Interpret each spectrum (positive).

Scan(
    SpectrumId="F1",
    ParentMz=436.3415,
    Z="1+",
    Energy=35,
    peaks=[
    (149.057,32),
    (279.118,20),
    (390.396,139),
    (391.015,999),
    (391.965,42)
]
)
Tentative composition C26H46NO4+. Much of the strong signal is not assigned to this ion. Elutes at 2854 s.

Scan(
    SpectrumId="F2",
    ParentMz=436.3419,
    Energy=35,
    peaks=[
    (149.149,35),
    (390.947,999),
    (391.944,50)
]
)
Tentative composition C26H46NO4+. Much of the strong signal is not assigned to this ion. Elutes at 2859 s.

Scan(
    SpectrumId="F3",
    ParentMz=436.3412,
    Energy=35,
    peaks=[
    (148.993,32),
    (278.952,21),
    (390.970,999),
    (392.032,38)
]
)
Tentative composition C26H46NO4+. Much of the strong signal is not assigned to this ion. Elutes at 2864 s.

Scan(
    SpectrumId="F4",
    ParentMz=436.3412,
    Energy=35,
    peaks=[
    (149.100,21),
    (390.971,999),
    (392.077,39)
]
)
Tentative composition C26H46NO4+. Much of the strong signal is not assigned to this ion. Elutes at 2867 s.

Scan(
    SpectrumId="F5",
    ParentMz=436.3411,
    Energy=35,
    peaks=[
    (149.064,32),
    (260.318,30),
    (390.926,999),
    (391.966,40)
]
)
Tentative composition C26H46NO4+. Much of the strong signal is not assigned to this ion. Elutes at 2872 s.

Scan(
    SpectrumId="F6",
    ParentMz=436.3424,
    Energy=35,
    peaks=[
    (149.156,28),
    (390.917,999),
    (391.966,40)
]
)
Tentative composition C26H46NO4+. Much of the strong signal is not assigned to this ion. Elutes at 2940 s.

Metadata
Acquired on: LTQ-FT (Thermo Fisher Scientific)
Sample metadata: blank injection
Study: Lotus japonicus flower metabolite analysis
Repository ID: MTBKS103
